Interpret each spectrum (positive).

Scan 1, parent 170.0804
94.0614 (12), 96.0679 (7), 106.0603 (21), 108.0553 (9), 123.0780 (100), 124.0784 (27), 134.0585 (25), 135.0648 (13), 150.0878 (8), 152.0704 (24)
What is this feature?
Ion formula C8H12NO3+; adduct and structure open. Some main peaks are unassigned, so the spectrum may be mixed. It comes off at 123 s.

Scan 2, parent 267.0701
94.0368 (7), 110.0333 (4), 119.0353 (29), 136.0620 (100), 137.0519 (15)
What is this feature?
Tentative formulas, best first: C8H12N4NaO5+ (score 0.59, explains 71%). If right, neutral C8H12N4O5, [M+Na]+. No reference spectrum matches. It comes off at 135 s.

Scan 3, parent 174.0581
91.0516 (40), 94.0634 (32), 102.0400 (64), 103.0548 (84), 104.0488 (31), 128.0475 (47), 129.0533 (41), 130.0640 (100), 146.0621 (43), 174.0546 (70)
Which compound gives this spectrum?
Mass differences fit CO to 146.0621. No confident formula. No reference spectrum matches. It comes off at 166 s.

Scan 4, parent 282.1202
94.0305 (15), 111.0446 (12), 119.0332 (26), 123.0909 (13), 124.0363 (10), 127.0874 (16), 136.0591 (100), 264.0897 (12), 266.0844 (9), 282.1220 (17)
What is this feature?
Ion C11H16N5O4+, likely [M+H]+ of C11H15N5O4; structure open. Estimated probability 0.87. It comes off at 182 s.
Peaks: m/z 136.0591 C4H10NO4+; m/z 124.0363 C4H4N4O+•; m/z 123.0909 C7H11N2+; m/z 119.0332 C4H7O4+; m/z 111.0446 C6H7O2+

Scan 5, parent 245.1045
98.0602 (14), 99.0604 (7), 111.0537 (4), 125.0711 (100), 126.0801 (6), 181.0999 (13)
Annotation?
Low-mass fragments fit 125.0711 C6H9N2O+, 98.0602 C5H8NO+. No confident formula. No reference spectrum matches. It comes off at 187 s.

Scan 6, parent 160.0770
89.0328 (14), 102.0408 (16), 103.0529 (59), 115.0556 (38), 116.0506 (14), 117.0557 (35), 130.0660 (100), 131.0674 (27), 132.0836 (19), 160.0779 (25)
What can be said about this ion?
Tentative composition C10H10NO+. The call may need more than this one scan. It comes off at 196 s.

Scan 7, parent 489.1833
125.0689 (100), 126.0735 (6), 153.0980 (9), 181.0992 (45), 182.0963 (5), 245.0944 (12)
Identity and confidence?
Tentative composition C20H33N4O6S2+. It comes off at 217 s.

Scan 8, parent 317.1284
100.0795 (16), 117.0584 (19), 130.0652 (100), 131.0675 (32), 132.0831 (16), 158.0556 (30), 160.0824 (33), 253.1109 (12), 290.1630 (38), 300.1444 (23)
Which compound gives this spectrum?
Mass differences fit CH2O2 + H2O to 253.1109. Low-mass fragments fit 130.0652 C9H8N+. Possible markers: 130.0652 (indole methylene). No confident formula. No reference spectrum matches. It comes off at 227 s.

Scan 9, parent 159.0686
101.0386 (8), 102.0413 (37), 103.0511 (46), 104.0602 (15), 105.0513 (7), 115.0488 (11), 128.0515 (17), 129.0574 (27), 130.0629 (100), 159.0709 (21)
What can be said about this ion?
Mass differences fit CH2O to 129.0574. Low-mass fragments fit 101.0386 C8H5+. No confident formula. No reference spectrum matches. It comes off at 231 s.

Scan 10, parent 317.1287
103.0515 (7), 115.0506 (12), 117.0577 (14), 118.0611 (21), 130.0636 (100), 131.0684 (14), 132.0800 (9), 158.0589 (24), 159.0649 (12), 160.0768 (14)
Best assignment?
Tentative composition C20H17N2O2+. Estimated probability 0.61. It comes off at 232 s.
Peaks: m/z 158.0589 C10H8NO+; m/z 132.0800 C9H10N+; m/z 130.0636 C9H8N+; m/z 117.0577 C8H7N+•; m/z 115.0506 C4H7N2O2+

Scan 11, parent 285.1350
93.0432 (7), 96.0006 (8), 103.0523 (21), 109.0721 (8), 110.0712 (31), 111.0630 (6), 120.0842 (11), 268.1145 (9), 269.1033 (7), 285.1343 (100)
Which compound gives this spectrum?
Tentative composition C15H17N4O2+. A better scan would help confirm this. Estimated probability 0.80. It comes off at 248 s.
Peaks: m/z 285.1343 C15H17N4O2+ (precursor); m/z 269.1033 C14H13N4O2+ loss of CH4; m/z 110.0712 C5H8N3+; m/z 93.0432 C5H5N2+
Chance of each structure: Phe-his, NC(Cc1ccccc1)C(=O)NC(Cc1cnc[nH]1)C(=O)O as [M+H-H2O]+: 24%; CYCLO(-HIS-PHE), O=C1NC(Cc2cnc[nH]2)C(=O)NC1Cc1ccccc1 as [M+H]+: 23%; something else: 53%

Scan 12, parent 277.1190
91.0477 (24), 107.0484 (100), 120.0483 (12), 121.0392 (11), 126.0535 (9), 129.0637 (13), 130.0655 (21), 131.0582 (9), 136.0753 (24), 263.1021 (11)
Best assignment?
Ion C14H17N2O4+, likely [M+H]+ of C14H16N2O4; structure open. Estimated probability 0.83. It comes off at 251 s.
Peaks: m/z 263.1021 C13H15N2O4+ loss of CH2; m/z 136.0753 C8H10NO+; m/z 130.0655 C9H8N+; m/z 126.0535 C6H8NO2+; m/z 121.0392 C6H5N2O+; m/z 107.0484 C7H7O+

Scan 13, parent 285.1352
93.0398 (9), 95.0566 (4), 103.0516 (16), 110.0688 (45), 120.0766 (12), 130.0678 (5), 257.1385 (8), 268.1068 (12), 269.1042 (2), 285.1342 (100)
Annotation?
Tentative composition C15H17N4O2+. It comes off at 257 s.

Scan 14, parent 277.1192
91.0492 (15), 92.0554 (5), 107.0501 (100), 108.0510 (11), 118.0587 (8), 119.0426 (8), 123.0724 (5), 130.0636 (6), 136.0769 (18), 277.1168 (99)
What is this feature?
Tentative composition C14H17N2O4+. A better scan would help confirm this. It comes off at 260 s.

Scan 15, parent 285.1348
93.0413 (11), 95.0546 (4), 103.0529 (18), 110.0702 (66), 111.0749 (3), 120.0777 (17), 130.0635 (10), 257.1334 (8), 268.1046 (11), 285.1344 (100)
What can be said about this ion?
Tentative composition C15H17N4O2+. Estimated probability 0.86. It comes off at 262 s.
Peaks: m/z 285.1344 C15H17N4O2+ (precursor); m/z 130.0635 C9H8N+; m/z 110.0702 C5H8N3+; m/z 103.0529 C8H7+
Chance of each structure: Phe-his, NC(Cc1ccccc1)C(=O)NC(Cc1cnc[nH]1)C(=O)O as [M+H-H2O]+: 30%; CYCLO(-HIS-PHE), O=C1NC(Cc2cnc[nH]2)C(=O)NC1Cc1ccccc1 as [M+H]+: 30%; something else: 40%

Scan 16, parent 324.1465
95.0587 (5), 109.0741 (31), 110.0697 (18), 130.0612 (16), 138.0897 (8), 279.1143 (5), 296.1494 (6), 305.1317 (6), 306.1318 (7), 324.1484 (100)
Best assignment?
Mass differences fit CO to 296.1494. No confident formula. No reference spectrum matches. It comes off at 264 s.

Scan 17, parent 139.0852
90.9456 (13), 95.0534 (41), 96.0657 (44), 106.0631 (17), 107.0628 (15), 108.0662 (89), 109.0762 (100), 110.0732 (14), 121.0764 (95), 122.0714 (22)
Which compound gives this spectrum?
Low-mass fragments fit 109.0762 C6H9N2+. No confident formula. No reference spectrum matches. It comes off at 266 s.

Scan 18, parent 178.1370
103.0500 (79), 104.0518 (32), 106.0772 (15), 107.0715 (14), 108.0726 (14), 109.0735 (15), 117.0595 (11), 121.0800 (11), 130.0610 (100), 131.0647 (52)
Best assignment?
No confident formula. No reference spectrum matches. It comes off at 268 s.

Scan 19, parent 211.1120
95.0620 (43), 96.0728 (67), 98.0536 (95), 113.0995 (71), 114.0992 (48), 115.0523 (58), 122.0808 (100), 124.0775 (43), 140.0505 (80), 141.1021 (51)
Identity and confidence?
Low-mass fragments fit 122.0808 C4H12NO3+. No confident formula. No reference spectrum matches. It comes off at 269 s.

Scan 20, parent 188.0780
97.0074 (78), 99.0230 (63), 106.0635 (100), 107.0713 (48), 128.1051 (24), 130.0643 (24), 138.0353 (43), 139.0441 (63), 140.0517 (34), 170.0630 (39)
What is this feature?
No confident formula. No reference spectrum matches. It comes off at 275 s.

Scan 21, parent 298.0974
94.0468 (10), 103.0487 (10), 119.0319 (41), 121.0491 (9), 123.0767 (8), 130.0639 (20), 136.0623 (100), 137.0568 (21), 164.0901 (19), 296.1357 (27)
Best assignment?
Ion C11H16N5O3S+, likely [M+H]+ of C11H15N5O3S; structure open. A better scan would help confirm this. Estimated probability 0.81. It comes off at 279 s.
Peaks: m/z 137.0568 C6H7N3O+•; m/z 130.0639 C9H8N+; m/z 123.0767 C3H11N2O3+; m/z 121.0491 C5H5N4+; m/z 103.0487 C3H7N2O2+

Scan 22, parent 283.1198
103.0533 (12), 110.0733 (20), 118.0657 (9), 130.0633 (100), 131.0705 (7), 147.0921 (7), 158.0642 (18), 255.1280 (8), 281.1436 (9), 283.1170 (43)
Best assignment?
Low-mass fragments fit 118.0657 C8H8N+, 103.0533 C8H7+. No confident formula. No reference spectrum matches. It comes off at 287 s.

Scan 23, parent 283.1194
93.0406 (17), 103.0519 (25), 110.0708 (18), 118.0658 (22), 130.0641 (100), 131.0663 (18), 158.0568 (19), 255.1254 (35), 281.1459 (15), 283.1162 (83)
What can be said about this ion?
Low-mass fragments fit 130.0641 C9H8N+. Possible markers: 130.0641 (indole methylene). No confident formula. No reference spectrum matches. It comes off at 289 s.

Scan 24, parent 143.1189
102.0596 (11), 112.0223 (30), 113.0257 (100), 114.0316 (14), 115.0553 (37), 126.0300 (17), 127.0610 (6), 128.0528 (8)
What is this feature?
Tentative composition C7H15N2O+. A better scan would help confirm this. Some main peaks are unassigned, so the spectrum may be mixed. It comes off at 293 s.

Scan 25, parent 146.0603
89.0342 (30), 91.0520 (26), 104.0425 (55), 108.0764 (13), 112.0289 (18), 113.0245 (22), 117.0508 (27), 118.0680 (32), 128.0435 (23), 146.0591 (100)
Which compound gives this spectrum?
Tentative composition C9H8NO+. Some main peaks are unassigned, so the spectrum may be mixed. It comes off at 304 s.

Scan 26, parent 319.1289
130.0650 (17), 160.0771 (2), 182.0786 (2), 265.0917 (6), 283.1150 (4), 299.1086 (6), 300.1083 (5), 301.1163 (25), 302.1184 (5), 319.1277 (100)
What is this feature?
Mass differences fit H2O to 301.1163. Low-mass fragments fit 130.0650 C9H8N+. Possible markers: 130.0650 (indole methylene). No confident formula. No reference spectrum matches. It comes off at 305 s.

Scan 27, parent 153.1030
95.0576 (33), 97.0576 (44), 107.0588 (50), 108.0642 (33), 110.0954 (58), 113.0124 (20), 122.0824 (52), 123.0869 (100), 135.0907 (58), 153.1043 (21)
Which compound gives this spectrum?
Ion C8H13N2O+, likely [M+H]+ of C8H12N2O; structure open. Some main peaks are unassigned, so the spectrum may be mixed. It comes off at 307 s.

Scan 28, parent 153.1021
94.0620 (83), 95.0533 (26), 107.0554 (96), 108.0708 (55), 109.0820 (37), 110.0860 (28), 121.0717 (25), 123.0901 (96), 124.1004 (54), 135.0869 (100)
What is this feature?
Tentative composition C8H13N2O+. Some main peaks are unassigned, so the spectrum may be mixed. It comes off at 309 s.

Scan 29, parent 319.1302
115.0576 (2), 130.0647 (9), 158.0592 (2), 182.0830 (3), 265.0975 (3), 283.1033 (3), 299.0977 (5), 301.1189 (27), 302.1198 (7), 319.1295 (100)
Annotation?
Mass differences fit H2O to 301.1189, 3 H2O to 265.0975. Low-mass fragments fit 130.0647 C9H8N+. Possible markers: 130.0647 (indole methylene). No confident formula. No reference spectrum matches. It comes off at 309 s.

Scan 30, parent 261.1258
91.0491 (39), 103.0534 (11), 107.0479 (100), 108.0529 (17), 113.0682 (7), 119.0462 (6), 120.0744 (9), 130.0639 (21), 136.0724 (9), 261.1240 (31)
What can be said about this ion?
[M+H]+ of C14H16N2O3; probably cyclo(tyrosyl-prolyl), O=C1NC(Cc2ccc(O)cc2)C(=O)N2CCCC12 or a near isomer. Estimated probability 0.73. It comes off at 317 s.
Peaks: m/z 261.1240 C14H17N2O3+ (precursor); m/z 130.0639 C9H8N+; m/z 107.0479 C7H7O+; m/z 103.0534 C8H7+; m/z 91.0491 C2H7N2O2+
Chance of each structure for C14H16N2O3 [M+H]+: cyclo(tyrosyl-prolyl), O=C1NC(Cc2ccc(O)cc2)C(=O)N2CCCC12: 73%; O=C1NC2CCCN(C2=O)C1Cc1ccc(O)cc1: 4%; something else: 23%

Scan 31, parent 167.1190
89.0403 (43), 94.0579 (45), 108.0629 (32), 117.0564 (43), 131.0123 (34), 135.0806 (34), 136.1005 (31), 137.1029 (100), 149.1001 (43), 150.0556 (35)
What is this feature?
Low-mass fragments fit 135.0806 C9H11O+. No confident formula. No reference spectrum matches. It comes off at 318 s.

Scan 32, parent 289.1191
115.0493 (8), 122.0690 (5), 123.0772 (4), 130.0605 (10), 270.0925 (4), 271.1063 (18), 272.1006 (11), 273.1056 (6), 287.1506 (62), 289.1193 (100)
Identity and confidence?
Tentative composition C15H17N2O4+. A better scan would help confirm this. It comes off at 327 s.

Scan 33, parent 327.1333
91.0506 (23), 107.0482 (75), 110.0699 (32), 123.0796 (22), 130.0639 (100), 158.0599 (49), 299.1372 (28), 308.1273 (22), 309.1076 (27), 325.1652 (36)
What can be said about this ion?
Tentative composition C18H19N2O4+. Estimated probability 0.69. It comes off at 338 s.
Peaks: m/z 299.1372 C17H19N2O3+ loss of CO; m/z 158.0599 C10H8NO+; m/z 130.0639 C9H8N+; m/z 123.0796 C8H11O+; m/z 107.0482 C7H7O+; m/z 91.0506 C2H7N2O2+

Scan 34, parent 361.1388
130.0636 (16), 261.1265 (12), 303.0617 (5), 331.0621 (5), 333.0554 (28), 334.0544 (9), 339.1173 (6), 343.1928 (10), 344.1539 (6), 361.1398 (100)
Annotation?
No confident formula. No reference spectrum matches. It comes off at 342 s.

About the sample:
Sample origin: Bacteria (unidentified marine isolate)
Mass spectrometer: micrOTOF-Q II
Study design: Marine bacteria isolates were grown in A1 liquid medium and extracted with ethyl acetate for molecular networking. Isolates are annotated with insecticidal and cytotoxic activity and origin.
Sample metadata: extract: ethyl acetate; material: bacterial culture extract; medium: A1 liquid medium; insecticidal activity class: C; method: C18 reverse phase, ESI positive, micrOTOF-Q II
Study: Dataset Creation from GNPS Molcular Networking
